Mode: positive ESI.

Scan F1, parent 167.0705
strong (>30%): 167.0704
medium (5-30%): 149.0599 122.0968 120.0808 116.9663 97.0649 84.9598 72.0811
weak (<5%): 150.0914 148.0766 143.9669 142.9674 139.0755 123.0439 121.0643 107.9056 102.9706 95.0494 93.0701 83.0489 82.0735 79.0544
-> Mass differences fit H2O to 149.0599, CO to 139.0755, CH2O2 to 121.0643. By mass alone: 97.0649 C6H9O+, 95.0494 C6H7O+, 93.0701 C7H9+, 79.0544 C6H7+. No confident formula. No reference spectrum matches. It comes off at 57 s.

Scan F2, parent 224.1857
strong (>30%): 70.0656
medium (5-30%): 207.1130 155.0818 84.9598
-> Tentative composition C10H26NO4+. It comes off at 61 s.
Structure candidates for C10H22O4 [M+NH4]+, most likely first: Triethylene glycol monobutyl ether, CCCCOCCOCCOCCO 0.17; something else 0.83
Assigned peaks: 70.0656: C4H8N+ (loss of C6H18O4)

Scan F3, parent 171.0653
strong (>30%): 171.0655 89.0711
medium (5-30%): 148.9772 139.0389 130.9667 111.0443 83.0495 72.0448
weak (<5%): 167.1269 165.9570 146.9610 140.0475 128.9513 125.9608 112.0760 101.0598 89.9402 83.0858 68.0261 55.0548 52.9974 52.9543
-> Ion C8H11O4+, likely [M+H]+ of C8H10O4; structure open. It comes off at 62 s.

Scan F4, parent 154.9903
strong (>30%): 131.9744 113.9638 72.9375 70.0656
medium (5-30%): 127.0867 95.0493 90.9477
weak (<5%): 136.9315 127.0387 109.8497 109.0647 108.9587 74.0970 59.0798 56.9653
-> Probably not a sample metabolite as such: iron adduct ion, FeC4H7N2O+. It comes off at 62 s.

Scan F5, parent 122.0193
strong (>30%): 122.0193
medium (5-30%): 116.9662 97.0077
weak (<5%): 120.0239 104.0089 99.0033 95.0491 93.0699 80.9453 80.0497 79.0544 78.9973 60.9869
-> Mass differences fit H2O to 104.0089. No confident formula. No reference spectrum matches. It comes off at 64 s.

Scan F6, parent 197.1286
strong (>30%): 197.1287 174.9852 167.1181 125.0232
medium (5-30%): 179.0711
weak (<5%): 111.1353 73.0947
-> The ion is C10H17N2O2+. A better scan would help confirm this. It comes off at 65 s.

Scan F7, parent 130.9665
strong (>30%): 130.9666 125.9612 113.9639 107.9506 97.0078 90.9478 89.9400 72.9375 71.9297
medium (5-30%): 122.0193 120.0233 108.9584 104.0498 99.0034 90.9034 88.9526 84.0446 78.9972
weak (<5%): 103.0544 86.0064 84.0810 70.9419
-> Probably not a sample metabolite as such: iron adduct ion, FeC2H5NO2+. It comes off at 65 s.

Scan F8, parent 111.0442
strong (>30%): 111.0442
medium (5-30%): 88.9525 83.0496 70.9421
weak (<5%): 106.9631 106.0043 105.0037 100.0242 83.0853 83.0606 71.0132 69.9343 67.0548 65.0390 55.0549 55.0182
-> Ion C6H7O2+, likely [M+H]+ of C6H6O2; structure open. It comes off at 65 s.

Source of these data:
Sample origin: Homo sapiens
Instrument: Q Exactive
Material: saliva
Time: 12:00 h
Extract: 80% methanol
Project: SEED - Saliva Dataset
